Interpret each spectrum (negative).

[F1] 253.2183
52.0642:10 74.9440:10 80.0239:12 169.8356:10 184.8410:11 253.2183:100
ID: Best ion formula, uncertain: C16H29O2-. A better scan would help confirm this. RT 3.2 min. Energy setting: 24.

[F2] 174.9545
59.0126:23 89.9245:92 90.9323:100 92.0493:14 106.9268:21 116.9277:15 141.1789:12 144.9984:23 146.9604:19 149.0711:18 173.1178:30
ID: Likely inorganic or metal-containing ion. A better scan would help confirm this. (p = 0.78). RT 3.2 min. Energy setting: 24.

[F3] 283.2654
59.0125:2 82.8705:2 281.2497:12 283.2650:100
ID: Ion C18H35O2-, likely [M-H]- of C18H36O2; structure open. RT 3.2 min. Energy setting: 24.

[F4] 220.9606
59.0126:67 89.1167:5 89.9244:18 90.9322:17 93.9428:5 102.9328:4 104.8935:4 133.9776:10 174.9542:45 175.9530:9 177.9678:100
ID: Likely inorganic or metal-containing ion. (p = 0.80). RT 3.2 min. Energy setting: 24.

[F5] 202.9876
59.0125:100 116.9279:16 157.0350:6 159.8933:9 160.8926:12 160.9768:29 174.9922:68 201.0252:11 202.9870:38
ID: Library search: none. No confident formula. Losses from the precursor: CO to 174.9922, C2H2O to 160.9768. RT 3.2 min. Energy setting: 24.

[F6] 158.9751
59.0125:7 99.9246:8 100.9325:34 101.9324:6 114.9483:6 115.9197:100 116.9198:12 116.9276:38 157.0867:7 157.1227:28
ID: Likely inorganic or metal-containing ion. (p = 0.80). RT 3.2 min. Energy setting: 24.

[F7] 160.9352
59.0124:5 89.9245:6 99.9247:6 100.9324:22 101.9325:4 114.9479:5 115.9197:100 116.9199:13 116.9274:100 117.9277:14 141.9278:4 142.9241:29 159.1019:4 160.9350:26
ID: Likely inorganic or metal-containing ion. (p = 0.80). RT 3.2 min. Energy setting: 24.

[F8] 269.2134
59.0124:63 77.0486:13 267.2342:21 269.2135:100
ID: Best ion formula, uncertain: C16H29O3-. The spectrum may be mixed. RT 3.3 min. Energy setting: 24.

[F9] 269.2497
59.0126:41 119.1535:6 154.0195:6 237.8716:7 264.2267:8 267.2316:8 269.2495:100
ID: The ion is C17H33O2-. A better scan would help confirm this. The spectrum may be mixed. RT 3.3 min. Energy setting: 24.

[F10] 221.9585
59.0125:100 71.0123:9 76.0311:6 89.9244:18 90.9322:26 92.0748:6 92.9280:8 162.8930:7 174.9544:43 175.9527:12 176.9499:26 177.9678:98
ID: Likely inorganic or metal-containing ion. (p = 0.80). RT 3.3 min. Energy setting: 24.

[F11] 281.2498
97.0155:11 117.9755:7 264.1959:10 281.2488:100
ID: The ion is C18H33O2-. RT 3.3 min. Energy setting: 24.

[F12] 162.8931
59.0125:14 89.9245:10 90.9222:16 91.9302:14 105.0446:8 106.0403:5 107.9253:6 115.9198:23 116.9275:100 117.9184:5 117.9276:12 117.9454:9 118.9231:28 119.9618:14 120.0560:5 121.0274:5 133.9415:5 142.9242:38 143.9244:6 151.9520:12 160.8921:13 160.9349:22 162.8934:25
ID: Likely inorganic or metal-containing ion. (p = 0.80) The spectrum may be mixed. RT 3.3 min. Energy setting: 24.

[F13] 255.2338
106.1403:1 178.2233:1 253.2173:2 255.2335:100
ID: Ion C16H31O2-, likely [M-H]- of C16H32O2; structure open. RT 3.3 min. Energy setting: 24.

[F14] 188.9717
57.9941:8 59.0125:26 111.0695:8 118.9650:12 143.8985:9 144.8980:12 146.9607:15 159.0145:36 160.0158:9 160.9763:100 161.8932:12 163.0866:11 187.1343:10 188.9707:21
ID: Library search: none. No confident formula. Losses from the precursor: CO to 160.9763, C2H2O to 146.9607. RT 3.3 min. Energy setting: 24.

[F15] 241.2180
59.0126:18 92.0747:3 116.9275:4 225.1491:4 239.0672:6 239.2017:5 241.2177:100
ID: Best ion formula, uncertain: C15H29O2-. RT 3.3 min. Energy setting: 24.

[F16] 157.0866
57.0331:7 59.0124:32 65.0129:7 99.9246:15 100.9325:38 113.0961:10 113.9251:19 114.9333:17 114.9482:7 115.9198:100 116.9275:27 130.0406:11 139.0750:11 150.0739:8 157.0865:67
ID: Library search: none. No confident formula. The spectrum may be mixed. RT 3.3 min. Energy setting: 24.

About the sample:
Source: Homo sapiens
Instrument: Thermo Q Exactive Orbitrap
Material: cultured cells
Strain: mobilized peripheral blood CD34+ cells
Run details: group: mPB-CD34+; chromatography: Reversed phase; ACQUITY UPLC HSS T3 (150 x 2.1mm,1.8um)
Project: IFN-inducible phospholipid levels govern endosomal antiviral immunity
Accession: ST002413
